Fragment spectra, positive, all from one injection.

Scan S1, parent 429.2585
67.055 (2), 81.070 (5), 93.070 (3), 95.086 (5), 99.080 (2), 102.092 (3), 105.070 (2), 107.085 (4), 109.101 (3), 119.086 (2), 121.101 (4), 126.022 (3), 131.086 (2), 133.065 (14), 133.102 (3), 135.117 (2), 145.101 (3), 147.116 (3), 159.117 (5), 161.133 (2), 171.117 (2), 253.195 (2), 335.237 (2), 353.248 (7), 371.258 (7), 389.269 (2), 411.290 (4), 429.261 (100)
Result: Low-mass fragments fit 159.117 C12H15+, 109.101 C8H13+, 107.085 C8H11+, 95.086 C7H11+, 81.070 C6H9+. Retention time: 242 s.

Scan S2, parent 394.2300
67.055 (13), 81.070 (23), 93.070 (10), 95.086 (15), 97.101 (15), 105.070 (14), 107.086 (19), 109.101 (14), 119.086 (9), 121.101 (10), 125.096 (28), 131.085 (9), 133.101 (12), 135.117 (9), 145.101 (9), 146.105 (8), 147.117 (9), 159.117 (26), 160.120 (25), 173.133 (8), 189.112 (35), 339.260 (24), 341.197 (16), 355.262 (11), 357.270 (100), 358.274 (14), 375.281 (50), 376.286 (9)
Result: Low-mass fragments fit 159.117 C12H15+, 107.086 C8H11+, 97.101 C7H13+, 95.086 C7H11+, 81.070 C6H9+. Retention time: 242 s.

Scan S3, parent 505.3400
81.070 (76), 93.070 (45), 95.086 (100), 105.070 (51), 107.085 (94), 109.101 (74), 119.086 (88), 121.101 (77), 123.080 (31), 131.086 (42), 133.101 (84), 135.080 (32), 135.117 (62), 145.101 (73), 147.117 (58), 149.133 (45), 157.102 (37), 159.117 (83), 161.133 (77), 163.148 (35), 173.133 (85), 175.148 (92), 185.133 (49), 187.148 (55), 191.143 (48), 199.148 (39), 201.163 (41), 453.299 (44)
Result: Tentative formulas, best first: C30H44F3N2O+, score 0.88. Top candidate: [M+H]+ of C30H43F3N2O. If C30H44F3N2O+: assigned ions: 107.085 C8H11+, 95.086 C7H11+. Retention time: 245 s.

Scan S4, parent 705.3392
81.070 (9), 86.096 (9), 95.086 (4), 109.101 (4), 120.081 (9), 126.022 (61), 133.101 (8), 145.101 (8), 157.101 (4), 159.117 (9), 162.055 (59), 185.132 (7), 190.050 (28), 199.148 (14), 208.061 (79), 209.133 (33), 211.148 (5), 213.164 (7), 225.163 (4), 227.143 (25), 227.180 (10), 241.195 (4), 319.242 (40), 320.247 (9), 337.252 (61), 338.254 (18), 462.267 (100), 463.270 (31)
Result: Low-mass fragments fit 159.117 C12H15+, 133.101 C10H13+, 120.081 C8H10N+, 86.096 C5H12N+, 81.070 C6H9+. Retention time: 246 s.

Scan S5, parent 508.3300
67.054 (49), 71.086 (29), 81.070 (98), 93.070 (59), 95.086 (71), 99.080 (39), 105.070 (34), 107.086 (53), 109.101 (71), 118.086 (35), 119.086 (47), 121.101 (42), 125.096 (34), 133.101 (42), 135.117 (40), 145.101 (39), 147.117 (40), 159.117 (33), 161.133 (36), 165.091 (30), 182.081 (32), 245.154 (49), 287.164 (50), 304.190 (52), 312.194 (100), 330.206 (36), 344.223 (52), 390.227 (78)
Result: Best ion formula, uncertain: C28H46NO7+. A better scan would help confirm this. Estimated probability 0.81. Retention time: 246 s.

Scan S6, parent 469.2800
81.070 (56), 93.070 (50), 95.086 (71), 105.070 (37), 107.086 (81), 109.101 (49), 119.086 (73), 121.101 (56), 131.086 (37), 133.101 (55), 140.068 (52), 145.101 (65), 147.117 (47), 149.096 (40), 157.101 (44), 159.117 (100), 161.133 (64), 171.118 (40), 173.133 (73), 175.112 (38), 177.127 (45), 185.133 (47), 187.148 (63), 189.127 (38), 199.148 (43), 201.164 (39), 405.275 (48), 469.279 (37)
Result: Low-mass fragments fit 173.133 C13H17+, 159.117 C12H15+, 119.086 C9H11+, 107.086 C8H11+, 95.086 C7H11+. Retention time: 247 s.

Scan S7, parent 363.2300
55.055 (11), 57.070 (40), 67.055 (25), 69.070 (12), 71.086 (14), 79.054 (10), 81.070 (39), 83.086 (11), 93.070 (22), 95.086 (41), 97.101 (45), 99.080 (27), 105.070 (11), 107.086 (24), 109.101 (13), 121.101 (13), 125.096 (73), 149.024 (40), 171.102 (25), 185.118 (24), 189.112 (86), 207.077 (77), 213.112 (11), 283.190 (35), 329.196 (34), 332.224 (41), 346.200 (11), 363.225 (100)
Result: Low-mass fragments fit 97.101 C7H13+, 95.086 C7H11+, 81.070 C6H9+, 67.055 C5H7+, 57.070 C4H9+. Retention time: 249 s.

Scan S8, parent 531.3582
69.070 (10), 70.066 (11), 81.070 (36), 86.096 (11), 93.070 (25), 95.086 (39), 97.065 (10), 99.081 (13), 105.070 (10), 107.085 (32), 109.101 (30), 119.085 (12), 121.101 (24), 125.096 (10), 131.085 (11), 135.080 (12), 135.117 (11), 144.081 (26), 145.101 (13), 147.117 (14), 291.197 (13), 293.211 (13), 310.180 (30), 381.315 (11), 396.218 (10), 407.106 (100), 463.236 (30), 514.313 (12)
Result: Low-mass fragments fit 144.081 C10H10N+, 109.101 C8H13+, 107.085 C8H11+, 95.086 C7H11+, 81.070 C6H9+. Retention time: 249 s.

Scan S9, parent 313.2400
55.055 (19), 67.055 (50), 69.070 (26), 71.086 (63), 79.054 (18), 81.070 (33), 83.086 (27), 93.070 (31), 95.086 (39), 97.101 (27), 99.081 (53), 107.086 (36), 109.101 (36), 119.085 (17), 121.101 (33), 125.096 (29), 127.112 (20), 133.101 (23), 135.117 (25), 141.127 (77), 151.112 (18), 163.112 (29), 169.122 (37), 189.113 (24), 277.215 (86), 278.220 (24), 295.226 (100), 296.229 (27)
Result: Low-mass fragments fit 109.101 C8H13+, 107.086 C8H11+, 95.086 C7H11+, 71.086 C5H11+, 67.055 C5H7+. Retention time: 250 s.

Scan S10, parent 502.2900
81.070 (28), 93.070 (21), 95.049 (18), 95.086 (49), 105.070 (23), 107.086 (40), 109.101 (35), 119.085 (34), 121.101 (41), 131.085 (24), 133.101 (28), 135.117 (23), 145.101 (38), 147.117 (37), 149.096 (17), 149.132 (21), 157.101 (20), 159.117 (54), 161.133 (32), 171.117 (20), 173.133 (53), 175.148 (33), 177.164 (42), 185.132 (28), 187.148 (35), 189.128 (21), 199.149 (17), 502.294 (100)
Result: Low-mass fragments fit 173.133 C13H17+, 159.117 C12H15+, 145.101 C11H13+, 107.086 C8H11+, 95.086 C7H11+. Tentative formulas, best first: C25H45NO7P+, score 0.14. Retention time: 252 s.

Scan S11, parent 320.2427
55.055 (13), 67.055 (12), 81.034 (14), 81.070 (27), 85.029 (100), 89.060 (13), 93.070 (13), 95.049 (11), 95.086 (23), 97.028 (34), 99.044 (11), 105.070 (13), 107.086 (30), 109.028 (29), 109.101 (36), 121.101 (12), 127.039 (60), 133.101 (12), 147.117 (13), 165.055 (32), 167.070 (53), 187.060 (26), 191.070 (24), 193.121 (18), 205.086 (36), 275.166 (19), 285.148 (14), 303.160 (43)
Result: Low-mass fragments fit 109.101 C8H13+, 107.086 C8H11+, 95.086 C7H11+, 85.029 C4H5O2+, 81.070 C6H9+. Retention time: 253 s.

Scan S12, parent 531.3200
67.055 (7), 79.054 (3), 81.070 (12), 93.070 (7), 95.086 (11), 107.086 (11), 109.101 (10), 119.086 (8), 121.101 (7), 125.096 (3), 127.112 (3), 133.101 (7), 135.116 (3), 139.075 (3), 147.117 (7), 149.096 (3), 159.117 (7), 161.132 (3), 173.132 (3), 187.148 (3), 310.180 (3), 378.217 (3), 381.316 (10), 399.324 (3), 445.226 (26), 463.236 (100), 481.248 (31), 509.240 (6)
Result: Low-mass fragments fit 119.086 C9H11+, 109.101 C8H13+, 107.086 C8H11+, 95.086 C7H11+, 81.070 C6H9+. Retention time: 255 s.

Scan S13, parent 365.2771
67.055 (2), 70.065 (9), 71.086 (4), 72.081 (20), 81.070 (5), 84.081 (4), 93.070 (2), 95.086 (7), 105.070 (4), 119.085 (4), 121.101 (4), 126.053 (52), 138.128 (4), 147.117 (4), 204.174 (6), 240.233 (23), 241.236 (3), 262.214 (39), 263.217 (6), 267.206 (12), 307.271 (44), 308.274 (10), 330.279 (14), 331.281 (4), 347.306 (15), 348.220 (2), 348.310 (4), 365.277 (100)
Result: Fragments: 307.271 C17H36N2NaO+, 262.214 C15H29NNaO+, 240.233 C15H30NO+, 126.053 C4H9NNaO2+. [M+Na]+ of C19H38N2O3; probably Lauramidopropyl betaine, CCCCCCCCCCCC(=O)NCCC[N+](C)(C)CC(=O)[O-] or a near isomer. Estimated probability 0.87. Retention time: 256 s.
Chance of each structure for C19H38N2O3 [M+Na]+: Lauramidopropyl betaine, CCCCCCCCCCCC(=O)NCCC[N+](C)(C)CC(=O)[O-] 0.87 | something else 0.13

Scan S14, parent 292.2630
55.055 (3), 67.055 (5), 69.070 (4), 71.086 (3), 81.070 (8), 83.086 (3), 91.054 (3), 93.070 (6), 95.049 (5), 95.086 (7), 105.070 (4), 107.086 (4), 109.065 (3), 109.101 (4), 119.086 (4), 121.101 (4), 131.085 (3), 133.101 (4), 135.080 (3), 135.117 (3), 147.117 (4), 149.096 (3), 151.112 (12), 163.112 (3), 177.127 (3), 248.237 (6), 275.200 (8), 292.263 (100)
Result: Main product ions: 151.112 C10H15O+, 95.086 C7H11+, 81.070 C6H9+. Best ion formula, uncertain: C19H34NO+. Estimated probability 0.69. Retention time: 256 s.

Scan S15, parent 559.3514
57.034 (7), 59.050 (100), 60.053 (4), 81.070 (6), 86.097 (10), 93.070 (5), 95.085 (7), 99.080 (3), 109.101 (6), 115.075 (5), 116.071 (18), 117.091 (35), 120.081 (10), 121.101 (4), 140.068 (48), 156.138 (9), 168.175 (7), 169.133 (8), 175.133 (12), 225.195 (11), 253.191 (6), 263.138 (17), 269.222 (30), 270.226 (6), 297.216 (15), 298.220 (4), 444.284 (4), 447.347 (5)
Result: Low-mass fragments fit 120.081 C8H10N+, 116.071 C5H10NO2+, 86.097 C5H12N+, 59.050 C3H7O+, 57.034 C3H5O+. Retention time: 258 s.

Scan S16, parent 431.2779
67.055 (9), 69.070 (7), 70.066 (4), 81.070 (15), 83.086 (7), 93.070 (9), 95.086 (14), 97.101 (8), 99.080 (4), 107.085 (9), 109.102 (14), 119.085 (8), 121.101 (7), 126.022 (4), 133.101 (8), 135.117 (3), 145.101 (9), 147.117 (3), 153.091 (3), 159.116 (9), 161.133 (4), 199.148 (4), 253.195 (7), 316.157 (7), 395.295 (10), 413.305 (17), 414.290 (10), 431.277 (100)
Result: Low-mass fragments fit 145.101 C11H13+, 109.102 C8H13+, 107.085 C8H11+, 95.086 C7H11+, 81.070 C6H9+. Retention time: 258 s.

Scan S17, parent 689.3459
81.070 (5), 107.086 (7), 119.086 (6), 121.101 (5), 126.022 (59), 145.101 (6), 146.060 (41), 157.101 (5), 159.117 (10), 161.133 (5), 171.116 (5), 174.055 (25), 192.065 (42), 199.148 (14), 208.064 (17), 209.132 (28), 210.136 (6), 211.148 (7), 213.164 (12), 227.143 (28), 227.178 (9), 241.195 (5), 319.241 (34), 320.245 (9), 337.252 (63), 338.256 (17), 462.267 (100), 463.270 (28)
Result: Low-mass fragments fit 159.117 C12H15+, 157.101 C12H13+, 145.101 C11H13+, 119.086 C9H11+, 107.086 C8H11+. Retention time: 259 s.

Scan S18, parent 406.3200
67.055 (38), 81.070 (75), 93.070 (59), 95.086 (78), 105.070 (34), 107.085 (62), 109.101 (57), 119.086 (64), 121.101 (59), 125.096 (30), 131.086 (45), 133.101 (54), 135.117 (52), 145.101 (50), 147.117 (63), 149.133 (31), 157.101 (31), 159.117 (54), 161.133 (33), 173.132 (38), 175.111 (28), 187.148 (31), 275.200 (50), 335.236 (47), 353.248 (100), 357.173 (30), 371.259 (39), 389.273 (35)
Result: Low-mass fragments fit 147.117 C11H15+, 119.086 C9H11+, 107.085 C8H11+, 95.086 C7H11+, 81.070 C6H9+. Retention time: 259 s.

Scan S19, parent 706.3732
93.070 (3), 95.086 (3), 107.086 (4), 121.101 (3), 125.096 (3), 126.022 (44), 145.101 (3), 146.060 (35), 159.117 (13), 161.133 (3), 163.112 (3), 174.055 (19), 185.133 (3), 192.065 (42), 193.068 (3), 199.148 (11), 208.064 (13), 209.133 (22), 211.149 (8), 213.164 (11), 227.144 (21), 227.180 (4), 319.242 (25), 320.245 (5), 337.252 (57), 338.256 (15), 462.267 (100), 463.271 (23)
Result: Fragment formulas: 227.144 C16H19O+, 208.064 C7H14NO4S+, 192.065 C10H10NO3+, 174.055 C10H8NO2+, 146.060 C9H8NO+, 126.022 C2H8NO3S+. Best ion formula, uncertain: C36H56N3O9S+. Estimated probability 0.56. Retention time: 260 s.

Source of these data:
Source: Mus musculus
Mass spectrometer: Q Exactive
Preparation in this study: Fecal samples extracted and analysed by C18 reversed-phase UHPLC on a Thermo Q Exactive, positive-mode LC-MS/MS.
This injection: time: before sleep disruption; method: C18 RP UHPLC, Q Exactive, positive mode; strain: C57BL/6N; latitude and longitude as deposited: 42.06 N, 87.67 W; medium: regular chow diet; material: feces; treatment: sleep disruption
Study: ONR MouseStudy
Keywords: Sleep Disruption
